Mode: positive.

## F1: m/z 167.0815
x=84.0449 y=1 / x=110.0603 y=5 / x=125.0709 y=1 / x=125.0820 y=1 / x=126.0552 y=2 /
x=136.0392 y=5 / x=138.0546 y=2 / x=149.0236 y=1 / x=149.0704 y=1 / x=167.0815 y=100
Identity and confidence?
[M+H]+ of C8H10N2O2; best candidate, uncertain: N,1-dimethyl-6-oxopyridine-3-carboxamide, CNC(=O)c1ccc(=O)n(C)c1. Class: Pyridines and derivatives. Confidence 0.63. Collision energy 30.
Peaks:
- 167.0815 = C8H11N2O2+ (precursor)
- 138.0546 = C7H8NO2+ (loss of CH3N)
- 136.0392 = C7H6NO2+ (loss of CH5N)
- 126.0552 = C6H8NO2+ (loss of C2H3N)
- 125.0709 = C6H9N2O+ (loss of C2H2O)
- 110.0603 = C6H8NO+ (loss of C2H3NO)
- 84.0449 = C4H6NO+ (loss of C4H5NO)
Structure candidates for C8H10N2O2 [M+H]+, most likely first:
- N,1-dimethyl-6-oxopyridine-3-carboxamide, CNC(=O)c1ccc(=O)n(C)c1, p=63%
- other, p=37%

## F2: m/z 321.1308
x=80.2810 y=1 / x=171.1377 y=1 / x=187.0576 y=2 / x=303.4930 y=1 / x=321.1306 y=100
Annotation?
C15H22NaO6+; most likely C15H22O6 as [M+Na]+. No structure assigned. This ion alone may not settle the call. Confidence 0.91. Collision energy 30.
Peaks:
- 321.1306 = C15H22NaO6+ (precursor)
- 187.0576 = C6H12NaO5+ (loss of C9H10O)
- 171.1377 = C10H19O2+ (loss of C5H3NaO4)

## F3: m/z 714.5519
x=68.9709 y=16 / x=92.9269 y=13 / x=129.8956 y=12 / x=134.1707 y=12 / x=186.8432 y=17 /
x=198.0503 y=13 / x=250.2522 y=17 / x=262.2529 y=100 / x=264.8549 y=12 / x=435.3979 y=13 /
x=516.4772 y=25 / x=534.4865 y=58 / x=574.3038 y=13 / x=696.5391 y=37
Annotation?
Composition C40H76NO9+; not identified further. Collision energy 30.

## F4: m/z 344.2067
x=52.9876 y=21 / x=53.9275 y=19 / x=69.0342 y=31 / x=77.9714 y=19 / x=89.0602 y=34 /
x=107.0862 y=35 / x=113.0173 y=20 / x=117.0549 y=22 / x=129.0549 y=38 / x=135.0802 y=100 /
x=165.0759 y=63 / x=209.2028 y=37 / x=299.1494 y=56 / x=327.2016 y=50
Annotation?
Precursor loses C2H7N to 299.1494. By mass alone: 129.0549 C6H9O3+, 117.0549 C5H9O3+, 107.0862 C8H11+, 89.0602 C4H9O2+, 69.0342 C4H5O+. Often a marker: 89.0602 (polyethylene glycol unit); isomers are possible. Collision energy 30.

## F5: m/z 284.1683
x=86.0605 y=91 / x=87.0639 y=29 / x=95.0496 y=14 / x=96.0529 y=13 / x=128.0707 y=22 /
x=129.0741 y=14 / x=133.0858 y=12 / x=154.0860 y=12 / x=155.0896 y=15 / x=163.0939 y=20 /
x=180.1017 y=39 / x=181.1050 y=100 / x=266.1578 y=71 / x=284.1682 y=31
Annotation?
Precursor loses H2O to 266.1578. Ranked ion formulas (unconfirmed): C15H26NO2S+ (score 0.76, explains 58%). If right, neutral C15H25NO2S, [M+H]+. Under C15H26NO2S+: main product ions: 266.1578 C15H24NOS+, 181.1050 C11H17S+, 180.1017 C10H14NO2+, 155.0896 C9H15S+, 154.0860 C8H12NO2+, 129.0741 C7H13S+, 128.0707 C6H10NO2+, 95.0496 C6H7O+, 86.0605 C4H8NO+. Collision energy 30.

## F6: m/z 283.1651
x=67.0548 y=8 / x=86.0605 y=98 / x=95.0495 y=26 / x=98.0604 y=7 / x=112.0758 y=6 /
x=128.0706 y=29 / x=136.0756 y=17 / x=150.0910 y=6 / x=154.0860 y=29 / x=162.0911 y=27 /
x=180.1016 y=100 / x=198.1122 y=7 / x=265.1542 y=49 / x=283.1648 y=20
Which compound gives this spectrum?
By mass alone: 112.0758 C6H10NO+, 98.0604 C5H8NO+, 95.0495 C6H7O+, 86.0605 C4H8NO+, 67.0548 C5H7+. Collision energy 30.

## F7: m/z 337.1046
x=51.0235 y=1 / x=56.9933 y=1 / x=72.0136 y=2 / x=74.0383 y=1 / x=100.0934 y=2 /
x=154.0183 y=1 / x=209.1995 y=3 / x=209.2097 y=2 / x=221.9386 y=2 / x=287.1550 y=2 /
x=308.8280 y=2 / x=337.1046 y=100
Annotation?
Composition C15H22KO6+; not identified further. This ion alone may not settle the call. Collision energy 30.

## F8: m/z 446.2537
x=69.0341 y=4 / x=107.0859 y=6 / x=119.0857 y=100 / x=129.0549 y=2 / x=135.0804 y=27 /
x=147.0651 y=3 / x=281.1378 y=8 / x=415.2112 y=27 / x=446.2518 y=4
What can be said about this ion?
C25H36NO6+; most likely C25H32O6 as [M+NH4]+. No structure assigned. Confidence 0.90. Collision energy 30.
Peaks:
- 446.2518 = C25H36NO6+ (precursor)
- 135.0804 = C9H11O+
- 119.0857 = C9H11+
- 107.0859 = C8H11+
Structure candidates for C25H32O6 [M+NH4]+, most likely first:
- Cc1ccc(C2OC(C(O)CO)C3OC(c4ccc(C)c(C)c4)OC(C)C3O2)cc1C, p=13%
- Cc1ccc(C2OC3COC(c4ccc(C(C)C)cc4)OC3C(C(O)CO)O2)cc1C, p=9%
- Cc1ccc(C2OCC3OC(c4ccc(C(C)C)cc4)OC(C(O)CO)C3O2)cc1C, p=5%
- other, p=73%

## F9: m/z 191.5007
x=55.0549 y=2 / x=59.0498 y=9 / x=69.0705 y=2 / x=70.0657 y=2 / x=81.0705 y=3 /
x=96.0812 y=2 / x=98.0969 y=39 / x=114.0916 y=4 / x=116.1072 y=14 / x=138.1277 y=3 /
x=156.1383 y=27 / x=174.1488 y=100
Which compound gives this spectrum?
Unassigned. Collision energy 30.

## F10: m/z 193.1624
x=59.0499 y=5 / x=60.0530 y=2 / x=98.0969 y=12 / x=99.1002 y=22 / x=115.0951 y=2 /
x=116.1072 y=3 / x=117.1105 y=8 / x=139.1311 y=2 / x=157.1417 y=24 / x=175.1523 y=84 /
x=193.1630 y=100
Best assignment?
Precursor loses H2O to 175.1523, 2 H2O to 157.1417. Collision energy 30.

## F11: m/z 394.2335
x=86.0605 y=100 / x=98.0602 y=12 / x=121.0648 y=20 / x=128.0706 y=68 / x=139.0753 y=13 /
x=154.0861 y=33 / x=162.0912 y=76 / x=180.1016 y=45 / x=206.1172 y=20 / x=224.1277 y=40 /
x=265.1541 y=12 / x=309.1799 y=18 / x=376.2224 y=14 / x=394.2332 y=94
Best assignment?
By mass alone: 121.0648 C8H9O+, 98.0602 C5H8NO+, 86.0605 C4H8NO+. Collision energy 30.

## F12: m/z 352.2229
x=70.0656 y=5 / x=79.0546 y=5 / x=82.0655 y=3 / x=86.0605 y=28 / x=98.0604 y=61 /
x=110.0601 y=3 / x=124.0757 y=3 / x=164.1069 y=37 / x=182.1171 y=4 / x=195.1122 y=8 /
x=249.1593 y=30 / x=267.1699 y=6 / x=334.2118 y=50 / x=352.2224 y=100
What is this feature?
By mass alone: 124.0757 C7H10NO+, 98.0604 C5H8NO+, 86.0605 C4H8NO+, 79.0546 C6H7+, 70.0656 C4H8N+. Collision energy 30.

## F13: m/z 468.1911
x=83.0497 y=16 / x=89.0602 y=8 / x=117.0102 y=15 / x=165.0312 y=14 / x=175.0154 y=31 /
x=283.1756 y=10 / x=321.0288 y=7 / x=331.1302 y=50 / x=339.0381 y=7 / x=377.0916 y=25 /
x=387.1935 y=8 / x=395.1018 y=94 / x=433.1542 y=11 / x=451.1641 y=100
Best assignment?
By mass alone: 89.0602 C4H9O2+, 83.0497 C5H7O+. Collision energy 30.

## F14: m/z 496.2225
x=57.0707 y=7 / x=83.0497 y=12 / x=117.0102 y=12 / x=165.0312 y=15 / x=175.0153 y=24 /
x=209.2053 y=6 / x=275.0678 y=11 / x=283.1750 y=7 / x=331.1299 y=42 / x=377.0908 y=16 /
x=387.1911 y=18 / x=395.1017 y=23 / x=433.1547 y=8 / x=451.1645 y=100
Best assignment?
Ion formula probably C21H40NO8P2+. Collision energy 30.

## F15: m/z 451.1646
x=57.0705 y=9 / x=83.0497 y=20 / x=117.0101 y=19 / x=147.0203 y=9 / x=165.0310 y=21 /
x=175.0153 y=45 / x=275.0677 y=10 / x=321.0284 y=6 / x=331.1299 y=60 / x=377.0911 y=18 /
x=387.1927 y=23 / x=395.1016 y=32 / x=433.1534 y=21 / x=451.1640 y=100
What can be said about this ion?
Ion formula probably C19H33O8P2+. Collision energy 30.
